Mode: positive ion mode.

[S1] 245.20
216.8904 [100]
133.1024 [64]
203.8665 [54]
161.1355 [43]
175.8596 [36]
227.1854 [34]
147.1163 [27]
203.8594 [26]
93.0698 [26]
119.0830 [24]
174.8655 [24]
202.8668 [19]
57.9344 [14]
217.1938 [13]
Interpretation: Likely inorganic or metal-containing ion. A better scan would help confirm this. Confidence 0.78. tR 1056 s.

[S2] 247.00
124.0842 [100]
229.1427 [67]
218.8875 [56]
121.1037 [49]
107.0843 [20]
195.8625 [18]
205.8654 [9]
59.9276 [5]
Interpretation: Likely inorganic or metal-containing ion. A better scan would help confirm this. Confidence 0.78. tR 1056 s.

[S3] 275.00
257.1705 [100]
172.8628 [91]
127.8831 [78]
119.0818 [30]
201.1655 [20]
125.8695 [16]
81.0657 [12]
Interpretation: Likely inorganic or metal-containing ion. A better scan would help confirm this. Confidence 0.78. tR 1057 s.

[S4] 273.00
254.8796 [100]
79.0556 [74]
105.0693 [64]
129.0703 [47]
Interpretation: Likely inorganic or metal-containing ion. A better scan would help confirm this. Confidence 0.78. tR 1057 s.

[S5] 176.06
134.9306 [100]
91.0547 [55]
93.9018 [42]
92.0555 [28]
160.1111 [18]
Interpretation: Likely inorganic or metal-containing ion. A better scan would help confirm this. Confidence 0.78. tR 1057 s.

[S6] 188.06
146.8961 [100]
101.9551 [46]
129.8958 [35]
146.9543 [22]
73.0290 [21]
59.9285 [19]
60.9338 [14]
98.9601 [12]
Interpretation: Likely inorganic or metal-containing ion. Confidence 0.80. tR 1057 s.

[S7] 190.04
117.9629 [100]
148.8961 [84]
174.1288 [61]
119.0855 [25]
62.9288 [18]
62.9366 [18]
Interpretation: Likely inorganic or metal-containing ion. A better scan would help confirm this. Confidence 0.78. tR 1057 s.

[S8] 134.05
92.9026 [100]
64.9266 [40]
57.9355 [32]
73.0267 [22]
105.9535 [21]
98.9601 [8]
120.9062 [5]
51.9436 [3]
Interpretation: Likely inorganic or metal-containing ion. Confidence 0.80. tR 1057 s.

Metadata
Source: Mus musculus
Mass spectrometer: ABI Sciex 5600 TripleTOF
Genotype: wild type
Material: serum
Treatment: none (chow diet)
Sample: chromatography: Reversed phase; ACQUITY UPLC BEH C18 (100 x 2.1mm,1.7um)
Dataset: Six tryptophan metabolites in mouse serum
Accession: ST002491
